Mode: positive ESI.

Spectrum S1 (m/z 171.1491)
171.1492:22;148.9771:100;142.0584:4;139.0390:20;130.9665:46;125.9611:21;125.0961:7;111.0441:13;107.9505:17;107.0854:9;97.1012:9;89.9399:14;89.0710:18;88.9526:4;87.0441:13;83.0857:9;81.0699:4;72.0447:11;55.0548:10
Ion formula probably C9H19N2O+. Some main peaks are unassigned, so the spectrum may be mixed. Retention time: 8.0 min.

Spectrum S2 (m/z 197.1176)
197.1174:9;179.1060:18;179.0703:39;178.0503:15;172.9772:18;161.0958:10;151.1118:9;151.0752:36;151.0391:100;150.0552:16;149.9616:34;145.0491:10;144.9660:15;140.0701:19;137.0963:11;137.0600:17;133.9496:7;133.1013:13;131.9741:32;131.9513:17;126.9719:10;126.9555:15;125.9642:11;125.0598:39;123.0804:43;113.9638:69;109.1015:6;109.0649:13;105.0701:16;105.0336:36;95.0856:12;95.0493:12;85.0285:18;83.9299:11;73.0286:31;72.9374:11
C11H17O3+; most likely C11H16O3 as [M+H]+. No structure assigned. Some main peaks are unassigned, so the spectrum may be mixed. Retention time: 8.0 min.

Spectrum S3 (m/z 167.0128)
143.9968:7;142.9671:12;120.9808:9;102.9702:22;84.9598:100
Reads as inorganic or metal-containing ion. (p = 0.80). Retention time: 8.0 min.

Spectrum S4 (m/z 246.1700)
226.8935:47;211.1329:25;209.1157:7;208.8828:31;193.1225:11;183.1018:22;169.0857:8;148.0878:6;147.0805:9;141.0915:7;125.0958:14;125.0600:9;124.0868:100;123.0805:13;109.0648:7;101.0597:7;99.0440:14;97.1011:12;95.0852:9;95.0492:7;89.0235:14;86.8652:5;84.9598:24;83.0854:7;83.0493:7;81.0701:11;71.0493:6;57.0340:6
Composition C12H24NO4+; not identified further. Retention time: 8.0 min.

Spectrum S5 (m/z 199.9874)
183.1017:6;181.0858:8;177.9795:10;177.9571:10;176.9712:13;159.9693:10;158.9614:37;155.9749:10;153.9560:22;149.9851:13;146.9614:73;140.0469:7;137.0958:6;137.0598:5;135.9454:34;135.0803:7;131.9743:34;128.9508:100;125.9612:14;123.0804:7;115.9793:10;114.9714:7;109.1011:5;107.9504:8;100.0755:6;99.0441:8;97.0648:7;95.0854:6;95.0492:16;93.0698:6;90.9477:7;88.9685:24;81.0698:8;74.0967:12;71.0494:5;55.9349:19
Reads as inorganic or metal-containing ion. (p = 0.80). Retention time: 8.0 min.

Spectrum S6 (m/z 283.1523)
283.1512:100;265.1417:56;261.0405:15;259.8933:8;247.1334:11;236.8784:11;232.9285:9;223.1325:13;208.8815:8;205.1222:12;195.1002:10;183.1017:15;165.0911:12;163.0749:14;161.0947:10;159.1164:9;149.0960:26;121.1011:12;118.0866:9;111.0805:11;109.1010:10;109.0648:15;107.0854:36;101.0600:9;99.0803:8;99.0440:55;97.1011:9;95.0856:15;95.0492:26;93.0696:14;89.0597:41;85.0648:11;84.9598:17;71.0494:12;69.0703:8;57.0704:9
Mass differences fit H2O to 265.1417, C2H4O2 to 223.1325. Low-mass fragments fit 159.1164 C12H15+, 118.0866 C5H12NO2+, 109.1010 C8H13+, 107.0854 C8H11+, 97.1011 C7H13+, 95.0856 C7H11+, 93.0696 C7H9+, 89.0597 C4H9O2+, 69.0703 C5H9+, 57.0704 C4H9+. Often a marker: 89.0597 (polyethylene glycol unit); isomers are possible. Retention time: 7.9 min.

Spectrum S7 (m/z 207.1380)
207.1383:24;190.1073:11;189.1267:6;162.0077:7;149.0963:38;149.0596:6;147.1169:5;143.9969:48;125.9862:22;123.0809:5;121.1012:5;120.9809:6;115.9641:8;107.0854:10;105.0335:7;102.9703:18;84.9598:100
C13H19O2+; most likely C13H18O2 as [M+H]+. No structure assigned. Some main peaks are unassigned, so the spectrum may be mixed. Retention time: 7.9 min.

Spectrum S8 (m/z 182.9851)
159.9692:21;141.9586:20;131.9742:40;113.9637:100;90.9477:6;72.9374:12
Reads as inorganic or metal-containing ion. (p = 0.80). Retention time: 7.9 min.

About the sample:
Sample origin: Homo sapiens
Mass spectrometer: Q Exactive
Extract: ethanol-water (9:1)
Material: oral cavity swab
Time: day 5
Method: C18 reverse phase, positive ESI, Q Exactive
